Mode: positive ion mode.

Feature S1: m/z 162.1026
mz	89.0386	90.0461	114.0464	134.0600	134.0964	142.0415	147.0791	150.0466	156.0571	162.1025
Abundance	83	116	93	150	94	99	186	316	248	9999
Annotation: Fragments with one fitting formula: 134.0964 C9H12N+, 89.0386 C7H5+. No formula scored well. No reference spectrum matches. It comes off at 279 s.

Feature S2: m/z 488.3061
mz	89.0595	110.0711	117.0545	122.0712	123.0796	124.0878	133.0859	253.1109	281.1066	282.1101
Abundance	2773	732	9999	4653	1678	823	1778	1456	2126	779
assignment	C4H9O2+	-	C5H9O3+	-	C8H11O+	-	C6H13O3+	-	-	-
Annotation: Tentative composition C21H46NO11+. This spectrum alone may not be enough to confirm it. (p = 0.70). It comes off at 360 s.

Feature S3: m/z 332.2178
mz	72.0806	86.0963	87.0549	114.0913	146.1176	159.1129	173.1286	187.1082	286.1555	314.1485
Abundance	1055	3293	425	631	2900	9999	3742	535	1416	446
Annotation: Ranked ion formulas (unconfirmed): C15H30N3O5+ 0.68. If right, neutral C15H29N3O5, [M+H]+. Assuming C15H30N3O5+: main product ions: 187.1082 C8H15N2O3+, 173.1286 C8H17N2O2+, 159.1129 C7H15N2O2+, 146.1176 C7H16NO2+, 114.0913 C6H12NO+, 87.0549 C3H7N2O+, 86.0963 C5H12N+, 72.0806 C4H10N+. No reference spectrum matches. It comes off at 371 s.

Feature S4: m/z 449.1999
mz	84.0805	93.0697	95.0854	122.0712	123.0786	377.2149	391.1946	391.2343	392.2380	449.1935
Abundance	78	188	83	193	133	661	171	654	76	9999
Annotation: Fragments with one fitting formula: 122.0712 C6H8N3+, 95.0854 C7H11+, 93.0697 C7H9+, 84.0805 C5H10N+. No formula scored well. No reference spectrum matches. It comes off at 469 s.

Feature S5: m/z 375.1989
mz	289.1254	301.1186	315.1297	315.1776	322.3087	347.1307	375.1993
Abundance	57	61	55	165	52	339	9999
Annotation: Tentative composition C16H32NaO8+. It comes off at 505 s.

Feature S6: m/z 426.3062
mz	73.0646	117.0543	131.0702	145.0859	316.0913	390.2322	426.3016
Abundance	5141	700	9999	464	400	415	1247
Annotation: Ranked ion formulas (unconfirmed): C20H44NO8+ 0.84. If right, neutral C20H40O8, [M+NH4]+. Assuming C20H44NO8+: fragment formulas: 145.0859 C7H13O3+, 131.0702 C6H11O3+, 117.0543 C5H9O3+, 73.0646 C4H9O+. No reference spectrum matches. It comes off at 671 s.

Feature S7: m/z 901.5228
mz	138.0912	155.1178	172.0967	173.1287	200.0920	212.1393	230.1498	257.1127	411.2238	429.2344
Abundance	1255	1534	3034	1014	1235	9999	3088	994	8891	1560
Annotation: Fragments with one fitting formula: 173.1287 C8H17N2O2+, 172.0967 C8H14NO3+, 155.1178 C8H15N2O+, 138.0912 C8H12NO+. No formula scored well. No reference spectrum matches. It comes off at 720 s.

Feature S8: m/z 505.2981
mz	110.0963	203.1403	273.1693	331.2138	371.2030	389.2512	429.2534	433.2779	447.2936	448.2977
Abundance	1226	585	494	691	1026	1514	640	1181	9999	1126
assignment	-	-	C14H25O5+	-	C17H32NaO7+	C18H38NaO7+	-	-	-	-
Annotation: C23H46NaO10+; most likely C23H46O10 as [M+Na]+. No structure assigned. (p = 0.90). It comes off at 721 s.
Candidates for C23H46O10 [M+Na]+, with the chance of each: CC(O)COC(C)COC(C)COC(C)COC(C)COC(C)COC(C)COCC(=O)O (in silico): 12%; CC(CO)OCC(C)OCC(C)OCC(C)OCC(C)OCC(C)OCC(C)OCC(=O)O (in silico): 7%; none of these: 81%

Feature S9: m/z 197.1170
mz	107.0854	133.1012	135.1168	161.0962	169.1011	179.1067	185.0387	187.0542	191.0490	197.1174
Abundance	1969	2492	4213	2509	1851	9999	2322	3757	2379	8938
assignment	C8H11+ loss of C3H6O3	C10H13+ loss of CH2O2 + H2O	C10H15+ loss of CH2O3	C11H13O+ loss of 2 H2O	-	C11H15O2+ loss of H2O	-	-	-	C11H17O3+ (precursor)
Annotation: [M+H]+ of C11H16O3; a weak lead is Loliolide, CC1(C)CC(O)CC2(C)OC(=O)C=C12 or something close to it. (p = 0.53). It comes off at 728 s.
Candidates for C11H16O3 [M+H]+, with the chance of each: Loliolide, CC1(C)CC(O)CC2(C)OC(=O)C=C12: 40%; none of these: 60%

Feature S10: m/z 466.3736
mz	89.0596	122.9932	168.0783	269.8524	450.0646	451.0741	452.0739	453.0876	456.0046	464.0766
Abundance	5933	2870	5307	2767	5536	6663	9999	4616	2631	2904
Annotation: The ion is C24H52NO7+. This scan alone may not settle the call. It comes off at 1111 s.

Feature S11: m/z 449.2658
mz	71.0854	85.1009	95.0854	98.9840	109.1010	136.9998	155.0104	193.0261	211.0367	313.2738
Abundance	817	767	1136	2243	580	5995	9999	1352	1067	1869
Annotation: Fragments with one fitting formula: 109.1010 C8H13+, 95.0854 C7H11+, 85.1009 C6H13+, 71.0854 C5H11+. Ranked ion formulas (unconfirmed): C22H42O7P+ 0.45; C27H38NaO4+ 0.10. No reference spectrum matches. It comes off at 1194 s.

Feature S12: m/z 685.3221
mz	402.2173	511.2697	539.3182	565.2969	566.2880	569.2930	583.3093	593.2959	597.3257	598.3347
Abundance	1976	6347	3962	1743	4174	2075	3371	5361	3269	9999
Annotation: No formula scored well. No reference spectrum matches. It comes off at 1292 s.

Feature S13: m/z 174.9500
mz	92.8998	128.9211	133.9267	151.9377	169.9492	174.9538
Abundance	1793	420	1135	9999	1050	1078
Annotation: Reads as inorganic or metal-containing ion. (p = 0.80). It comes off at 1501 s.

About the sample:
Source given for the study: environmental samples
Acquired on: Q Exactive
Preparation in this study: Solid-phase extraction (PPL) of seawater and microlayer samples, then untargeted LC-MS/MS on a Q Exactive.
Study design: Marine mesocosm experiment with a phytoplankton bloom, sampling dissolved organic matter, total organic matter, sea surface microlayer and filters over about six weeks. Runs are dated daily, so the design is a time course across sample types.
Setting: seaspray mesocosm
Extract: solid-phase extraction (PPL)
Material: total organic matter
Title: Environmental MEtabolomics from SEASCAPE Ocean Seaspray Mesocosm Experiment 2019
